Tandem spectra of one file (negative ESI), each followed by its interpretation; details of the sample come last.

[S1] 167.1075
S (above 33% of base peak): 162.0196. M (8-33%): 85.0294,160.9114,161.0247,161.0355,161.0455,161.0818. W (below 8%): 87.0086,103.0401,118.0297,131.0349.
Tentative composition C10H15O2-. Much of the strong signal is not assigned to this ion.

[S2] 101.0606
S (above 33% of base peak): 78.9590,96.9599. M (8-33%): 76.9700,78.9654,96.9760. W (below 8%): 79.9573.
Tentative composition C5H9O2-. Much of the strong signal is not assigned to this ion.

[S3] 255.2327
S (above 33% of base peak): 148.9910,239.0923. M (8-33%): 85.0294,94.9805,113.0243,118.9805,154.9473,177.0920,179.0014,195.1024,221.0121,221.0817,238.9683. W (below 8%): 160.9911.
Tentative composition C16H31O2-. Much of the strong signal is not assigned to this ion.

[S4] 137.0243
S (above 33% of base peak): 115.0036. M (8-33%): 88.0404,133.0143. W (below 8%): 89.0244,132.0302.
Ion formula C7H5O3-; adduct and structure open. Much of the strong signal is not assigned to this ion.

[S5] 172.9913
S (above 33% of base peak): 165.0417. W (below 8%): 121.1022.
Tentative composition C6H5O4S-. Much of the strong signal is not assigned to this ion.

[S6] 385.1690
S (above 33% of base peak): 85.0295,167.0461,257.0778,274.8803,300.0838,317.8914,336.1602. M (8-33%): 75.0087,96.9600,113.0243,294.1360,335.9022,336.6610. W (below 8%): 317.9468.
Low-mass fragments fit 113.0243 C5H5O3-, 85.0295 C4H5O2-, 75.0087 C2H3O3-.

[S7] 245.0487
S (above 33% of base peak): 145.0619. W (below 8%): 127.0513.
Unassigned.

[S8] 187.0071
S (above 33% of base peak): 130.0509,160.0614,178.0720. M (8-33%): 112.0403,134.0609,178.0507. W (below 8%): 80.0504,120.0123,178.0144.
No confident match or formula.

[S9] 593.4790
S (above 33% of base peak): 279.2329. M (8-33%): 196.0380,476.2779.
Tentative composition C36H65O6-. Estimated probability 0.76.
Peaks: 196.0380 = C9H8O5-•; 279.2329 = C18H31O2-

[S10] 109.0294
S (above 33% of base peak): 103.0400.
Ion formula C6H5O2-; adduct and structure open. Much of the strong signal is not assigned to this ion.

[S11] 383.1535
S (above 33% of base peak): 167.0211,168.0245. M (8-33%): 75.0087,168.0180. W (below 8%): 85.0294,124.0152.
Low-mass fragments fit 85.0294 C4H5O2-, 75.0087 C2H3O3-.

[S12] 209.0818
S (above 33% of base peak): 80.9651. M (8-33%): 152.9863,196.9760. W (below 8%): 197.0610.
Tentative composition C11H13O4-. Much of the strong signal is not assigned to this ion.

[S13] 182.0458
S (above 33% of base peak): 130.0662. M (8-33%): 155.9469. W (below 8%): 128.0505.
Tentative composition C8H8NO4-. Much of the strong signal is not assigned to this ion.

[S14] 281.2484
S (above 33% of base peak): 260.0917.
Tentative composition C18H33O2-. Much of the strong signal is not assigned to this ion.

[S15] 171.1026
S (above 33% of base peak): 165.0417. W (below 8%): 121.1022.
Tentative composition C9H15O3-. Much of the strong signal is not assigned to this ion.
